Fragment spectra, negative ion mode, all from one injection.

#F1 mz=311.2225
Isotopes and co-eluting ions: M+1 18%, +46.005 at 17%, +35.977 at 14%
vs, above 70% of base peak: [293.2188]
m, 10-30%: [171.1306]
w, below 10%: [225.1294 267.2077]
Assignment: C18H31O4-; most likely C18H32O4 as [M-H]-. No structure assigned. Much of the strong signal is not assigned to this ion. Retention 4203 s. CE 35.

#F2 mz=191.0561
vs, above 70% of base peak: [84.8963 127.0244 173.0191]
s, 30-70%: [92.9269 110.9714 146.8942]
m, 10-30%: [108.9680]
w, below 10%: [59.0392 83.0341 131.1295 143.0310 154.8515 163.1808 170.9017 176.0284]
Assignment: Best ion formula, uncertain: C7H11O6-. Much of the strong signal is not assigned to this ion. Retention 4215 s. CE 35.

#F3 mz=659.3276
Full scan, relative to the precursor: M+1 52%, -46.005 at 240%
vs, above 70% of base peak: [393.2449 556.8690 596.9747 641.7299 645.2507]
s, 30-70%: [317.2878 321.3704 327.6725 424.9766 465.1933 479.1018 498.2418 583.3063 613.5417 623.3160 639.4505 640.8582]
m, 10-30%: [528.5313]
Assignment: Best ion formula, uncertain: C32H51O14-. Another ion of the same compound would help confirm this. Much of the strong signal is not assigned to this ion. Retention 4177 s. CE 35.

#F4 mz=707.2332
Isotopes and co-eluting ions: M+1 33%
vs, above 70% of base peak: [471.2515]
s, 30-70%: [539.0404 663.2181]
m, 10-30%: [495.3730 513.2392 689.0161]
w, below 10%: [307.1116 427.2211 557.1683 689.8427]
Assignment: Tentative formulas, best first: C32H39N2O16- (score 0.10, explains 58%). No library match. Retention 4227 s. CE 35.

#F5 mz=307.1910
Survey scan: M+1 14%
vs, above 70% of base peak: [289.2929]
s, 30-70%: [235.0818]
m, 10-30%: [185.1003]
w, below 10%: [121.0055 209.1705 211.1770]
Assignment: Best ion formula, uncertain: C18H27O4-. This scan alone may not settle the call. Much of the strong signal is not assigned to this ion. Retention 4217 s. CE 35.

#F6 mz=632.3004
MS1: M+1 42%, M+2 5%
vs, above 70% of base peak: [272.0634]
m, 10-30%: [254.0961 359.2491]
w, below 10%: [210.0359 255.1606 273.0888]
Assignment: Best ion formula, uncertain: C35H43ClN5O4-. (p = 0.61). Retention 4187 s. CE 35.
Assigned peaks: 359.2491 C25H31N2- | 254.0961 C13H17ClNO2-

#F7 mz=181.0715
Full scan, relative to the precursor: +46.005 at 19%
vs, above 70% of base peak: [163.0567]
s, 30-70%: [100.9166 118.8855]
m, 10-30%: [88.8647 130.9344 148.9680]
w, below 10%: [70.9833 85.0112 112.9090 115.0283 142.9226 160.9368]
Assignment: Best ion formula, uncertain: C6H13O6-. Much of the strong signal is not assigned to this ion. Retention 4208 s. CE 35.

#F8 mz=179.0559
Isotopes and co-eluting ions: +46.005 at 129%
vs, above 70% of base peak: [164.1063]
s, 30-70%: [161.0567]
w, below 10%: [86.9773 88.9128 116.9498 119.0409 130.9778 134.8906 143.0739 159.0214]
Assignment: Best ion formula, uncertain: C6H11O6-. Much of the strong signal is not assigned to this ion. Retention 4194 s. CE 35.

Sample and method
Listed for the study as a whole: Petroselinum crispum, blank sample
Acquired on: LTQ-FT (Thermo Fisher Scientific)
Run details: cultivar: Paramount; organism: Petroselinum crispum; tissue: shoot; treatment: cultivation shelf grown
Dataset: LC-MS analysis of parsley
